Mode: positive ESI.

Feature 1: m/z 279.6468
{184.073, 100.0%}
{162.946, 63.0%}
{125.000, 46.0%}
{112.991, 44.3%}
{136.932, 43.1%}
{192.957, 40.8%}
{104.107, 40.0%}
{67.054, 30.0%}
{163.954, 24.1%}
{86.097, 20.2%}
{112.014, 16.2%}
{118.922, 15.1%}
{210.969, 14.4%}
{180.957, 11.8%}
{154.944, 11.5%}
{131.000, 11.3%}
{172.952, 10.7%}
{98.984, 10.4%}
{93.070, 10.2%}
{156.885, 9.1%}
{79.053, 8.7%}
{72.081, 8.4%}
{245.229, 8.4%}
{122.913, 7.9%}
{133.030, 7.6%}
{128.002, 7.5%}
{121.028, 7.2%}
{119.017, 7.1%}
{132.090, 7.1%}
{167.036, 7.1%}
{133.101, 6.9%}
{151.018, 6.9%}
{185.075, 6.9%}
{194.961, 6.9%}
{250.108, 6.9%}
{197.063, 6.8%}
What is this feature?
Low-mass fragments fit 72.081 C4H10N+, 67.054 C5H7+. No formula scored well. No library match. Elutes at 6.4 min.

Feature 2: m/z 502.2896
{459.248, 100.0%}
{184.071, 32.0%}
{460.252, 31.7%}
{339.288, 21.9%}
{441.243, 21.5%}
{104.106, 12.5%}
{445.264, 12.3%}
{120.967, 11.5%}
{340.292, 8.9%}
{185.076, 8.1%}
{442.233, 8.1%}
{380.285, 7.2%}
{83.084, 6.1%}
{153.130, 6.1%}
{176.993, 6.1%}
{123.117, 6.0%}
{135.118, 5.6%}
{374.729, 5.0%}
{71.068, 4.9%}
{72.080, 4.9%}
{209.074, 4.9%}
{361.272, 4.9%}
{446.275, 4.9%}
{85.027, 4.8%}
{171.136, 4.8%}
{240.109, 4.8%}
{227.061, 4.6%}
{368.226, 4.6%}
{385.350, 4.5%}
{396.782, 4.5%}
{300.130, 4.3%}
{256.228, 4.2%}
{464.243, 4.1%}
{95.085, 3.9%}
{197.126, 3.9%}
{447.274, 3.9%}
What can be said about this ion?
Likely the lipid LPE 18:1 (C23H46NO7P, [M+Na]+). Confidence 0.76. Elutes at 6.8 min.
Peak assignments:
- 459.248 C21H41NaO7P+ (C2H5N lost)
- 442.233 C20H38NNaO6P+ (C3H8O lost)
- 339.288 C21H39O3+
- 256.228 C15H30NO2+
- 176.993 C3H7NaO5P+
- 171.136 C10H19O2+
- 123.117 C9H15+
- 104.106 C5H14NO+
- 83.084 C6H11+
- 72.080 C4H10N+

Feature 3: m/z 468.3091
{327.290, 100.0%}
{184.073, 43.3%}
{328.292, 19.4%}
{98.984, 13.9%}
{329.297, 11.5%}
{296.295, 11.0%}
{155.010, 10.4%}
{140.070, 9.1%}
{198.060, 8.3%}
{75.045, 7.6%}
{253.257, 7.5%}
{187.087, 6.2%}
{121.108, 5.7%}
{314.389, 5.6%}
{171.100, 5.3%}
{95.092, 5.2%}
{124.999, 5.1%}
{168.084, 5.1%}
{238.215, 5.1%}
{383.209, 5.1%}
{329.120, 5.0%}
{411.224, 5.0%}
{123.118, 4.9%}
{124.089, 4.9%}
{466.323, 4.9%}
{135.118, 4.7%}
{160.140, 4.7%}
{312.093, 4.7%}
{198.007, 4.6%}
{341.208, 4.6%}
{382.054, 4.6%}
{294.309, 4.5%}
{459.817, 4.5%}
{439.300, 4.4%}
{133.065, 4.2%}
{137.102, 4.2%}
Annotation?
Ion formula probably C22H47NO7P+. Elutes at 6.9 min.

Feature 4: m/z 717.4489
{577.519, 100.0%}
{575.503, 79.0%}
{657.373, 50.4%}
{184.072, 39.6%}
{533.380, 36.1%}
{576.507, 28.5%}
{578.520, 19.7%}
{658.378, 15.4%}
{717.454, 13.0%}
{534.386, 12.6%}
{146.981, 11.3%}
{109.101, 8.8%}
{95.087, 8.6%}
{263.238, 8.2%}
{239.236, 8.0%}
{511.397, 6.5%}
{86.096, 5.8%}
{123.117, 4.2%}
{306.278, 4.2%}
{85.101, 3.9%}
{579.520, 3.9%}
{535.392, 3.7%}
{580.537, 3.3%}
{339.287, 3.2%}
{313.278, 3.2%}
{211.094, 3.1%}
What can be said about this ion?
Low-mass fragments fit 109.101 C8H13+, 86.096 C5H12N+. No formula scored well. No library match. Elutes at 8.2 min.

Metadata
Mass spectrometer: impact
Study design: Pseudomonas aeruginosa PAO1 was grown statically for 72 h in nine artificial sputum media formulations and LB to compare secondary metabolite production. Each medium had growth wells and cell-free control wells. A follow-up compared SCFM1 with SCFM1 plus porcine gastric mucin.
Medium: ASMDM artificial sputum medium
Run type: medium control
Time: 72 h
Setting: static 24-well plate, 37 C
Title: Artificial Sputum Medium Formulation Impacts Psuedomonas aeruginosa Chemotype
